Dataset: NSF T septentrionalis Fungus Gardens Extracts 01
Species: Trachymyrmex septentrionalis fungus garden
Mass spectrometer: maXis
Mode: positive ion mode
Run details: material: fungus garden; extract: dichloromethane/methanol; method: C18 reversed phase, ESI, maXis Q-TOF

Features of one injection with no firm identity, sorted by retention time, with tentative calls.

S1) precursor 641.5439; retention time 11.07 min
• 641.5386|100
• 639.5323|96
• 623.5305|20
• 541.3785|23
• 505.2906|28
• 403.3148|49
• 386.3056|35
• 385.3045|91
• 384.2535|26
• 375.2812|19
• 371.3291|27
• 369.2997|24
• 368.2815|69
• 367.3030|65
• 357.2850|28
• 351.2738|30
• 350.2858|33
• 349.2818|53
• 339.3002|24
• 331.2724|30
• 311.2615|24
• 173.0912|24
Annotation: Formula candidates: C37H73N2O6+ 0.23.

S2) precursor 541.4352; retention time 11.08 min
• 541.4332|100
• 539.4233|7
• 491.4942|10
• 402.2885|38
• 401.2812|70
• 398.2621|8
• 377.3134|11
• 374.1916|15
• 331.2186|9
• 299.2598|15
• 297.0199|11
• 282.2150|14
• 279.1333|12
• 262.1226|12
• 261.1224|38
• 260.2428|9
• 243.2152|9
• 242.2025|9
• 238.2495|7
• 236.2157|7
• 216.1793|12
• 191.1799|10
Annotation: Tentative composition C30H63NaO4P+. A better scan would help confirm this.

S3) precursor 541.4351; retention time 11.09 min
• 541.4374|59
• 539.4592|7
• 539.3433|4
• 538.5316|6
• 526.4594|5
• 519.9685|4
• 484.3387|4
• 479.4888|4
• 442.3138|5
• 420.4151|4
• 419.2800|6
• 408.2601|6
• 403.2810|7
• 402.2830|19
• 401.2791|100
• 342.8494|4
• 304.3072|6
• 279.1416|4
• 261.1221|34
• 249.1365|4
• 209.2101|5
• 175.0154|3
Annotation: Tentative composition C30H63NaO4P+. A better scan would help confirm this. Confidence 0.69.

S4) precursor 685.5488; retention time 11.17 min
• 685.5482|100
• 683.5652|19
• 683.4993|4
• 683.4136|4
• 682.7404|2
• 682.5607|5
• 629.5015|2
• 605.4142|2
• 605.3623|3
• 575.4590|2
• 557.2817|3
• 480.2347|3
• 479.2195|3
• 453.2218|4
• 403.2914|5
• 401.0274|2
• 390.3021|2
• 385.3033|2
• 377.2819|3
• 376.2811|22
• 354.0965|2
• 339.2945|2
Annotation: Ion formula C40H74N2NaO5+; adduct and structure open. A better scan would help confirm this.

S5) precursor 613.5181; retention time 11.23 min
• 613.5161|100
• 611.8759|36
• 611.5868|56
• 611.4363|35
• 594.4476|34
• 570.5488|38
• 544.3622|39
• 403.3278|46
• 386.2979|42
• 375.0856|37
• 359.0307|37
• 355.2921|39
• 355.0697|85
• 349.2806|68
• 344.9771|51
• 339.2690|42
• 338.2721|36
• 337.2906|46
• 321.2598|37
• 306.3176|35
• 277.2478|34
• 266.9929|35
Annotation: Tentative composition C40H69O4+. Much of the strong signal is not assigned to this ion.

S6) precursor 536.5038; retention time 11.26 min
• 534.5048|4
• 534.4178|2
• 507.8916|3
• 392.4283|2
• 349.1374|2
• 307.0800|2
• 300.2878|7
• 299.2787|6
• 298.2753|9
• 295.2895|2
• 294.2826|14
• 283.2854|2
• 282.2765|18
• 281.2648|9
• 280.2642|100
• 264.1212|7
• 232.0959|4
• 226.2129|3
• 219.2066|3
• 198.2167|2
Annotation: Likely the lipid Cer 34:2;O2 (C34H65NO3, [M+H]+). A better scan would help confirm this. Confidence 0.70.

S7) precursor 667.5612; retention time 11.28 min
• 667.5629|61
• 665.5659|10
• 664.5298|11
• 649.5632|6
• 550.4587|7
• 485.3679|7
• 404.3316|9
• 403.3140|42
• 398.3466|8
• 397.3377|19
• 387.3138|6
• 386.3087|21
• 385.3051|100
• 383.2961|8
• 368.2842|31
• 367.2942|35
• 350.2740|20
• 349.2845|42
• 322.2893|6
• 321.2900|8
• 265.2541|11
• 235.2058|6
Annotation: Tentative composition C39H75N2O6+. A better scan would help confirm this. Confidence 0.70.

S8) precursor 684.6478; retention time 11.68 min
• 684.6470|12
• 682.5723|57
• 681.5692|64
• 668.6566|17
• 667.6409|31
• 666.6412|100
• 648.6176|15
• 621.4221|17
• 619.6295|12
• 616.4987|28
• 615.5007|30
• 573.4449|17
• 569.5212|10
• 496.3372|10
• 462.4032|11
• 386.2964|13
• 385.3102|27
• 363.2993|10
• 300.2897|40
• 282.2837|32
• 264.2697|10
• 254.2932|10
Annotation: Likely the lipid Cer 42:0;O4 (C42H85NO5, [M+H]+).

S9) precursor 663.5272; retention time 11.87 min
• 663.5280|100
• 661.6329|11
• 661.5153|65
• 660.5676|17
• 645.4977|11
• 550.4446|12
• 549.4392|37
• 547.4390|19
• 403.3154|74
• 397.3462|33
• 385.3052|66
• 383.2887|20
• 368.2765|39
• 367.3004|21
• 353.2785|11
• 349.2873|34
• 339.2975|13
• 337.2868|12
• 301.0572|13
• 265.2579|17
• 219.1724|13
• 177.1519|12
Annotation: Tentative composition C37H72N2NaO6+. Another ion of the same compound would help confirm this. Confidence 0.77.

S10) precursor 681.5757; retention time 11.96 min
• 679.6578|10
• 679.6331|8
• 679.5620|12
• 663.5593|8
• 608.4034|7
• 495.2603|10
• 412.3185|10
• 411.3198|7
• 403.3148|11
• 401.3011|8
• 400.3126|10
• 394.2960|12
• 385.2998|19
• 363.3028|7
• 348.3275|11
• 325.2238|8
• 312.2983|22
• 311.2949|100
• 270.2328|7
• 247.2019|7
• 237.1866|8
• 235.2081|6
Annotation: Tentative composition C40H77N2O6+. A better scan would help confirm this. Confidence 0.81.
Candidates for C40H76N2O6 [M+H]+, with the chance of each: 0.11 CCCCCCCCCCCCCC(CC(=O)NC(CCCN)C(=O)O)OC(=O)C(O)CCCCCCCCC1CC1CCCCCC | 0.03 CCCCCCCCCCCCCC(CC(=O)NC(CCCN)C(=O)O)OC(=O)CC(O)CCCCCCCC1CC1CCCCCC | 0.86 none of these

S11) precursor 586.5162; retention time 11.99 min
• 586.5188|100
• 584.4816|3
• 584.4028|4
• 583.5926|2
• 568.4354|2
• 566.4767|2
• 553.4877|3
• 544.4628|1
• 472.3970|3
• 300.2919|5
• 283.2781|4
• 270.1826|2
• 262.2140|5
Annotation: Ion formula C36H69NNaO3+; adduct and structure open. Another ion of the same compound would help confirm this.

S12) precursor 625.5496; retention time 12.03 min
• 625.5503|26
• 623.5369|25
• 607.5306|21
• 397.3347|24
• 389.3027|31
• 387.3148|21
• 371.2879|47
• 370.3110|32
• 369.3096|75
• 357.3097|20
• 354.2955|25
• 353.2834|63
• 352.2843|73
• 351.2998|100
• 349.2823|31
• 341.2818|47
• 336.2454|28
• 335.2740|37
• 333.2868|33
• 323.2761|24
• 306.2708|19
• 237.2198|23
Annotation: Tentative composition C37H73N2O5+.

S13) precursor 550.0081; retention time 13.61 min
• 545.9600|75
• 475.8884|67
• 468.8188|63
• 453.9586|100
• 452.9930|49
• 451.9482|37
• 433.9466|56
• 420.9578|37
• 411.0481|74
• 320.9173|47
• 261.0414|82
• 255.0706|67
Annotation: Reads as inorganic or metal-containing ion. Confidence 0.65.
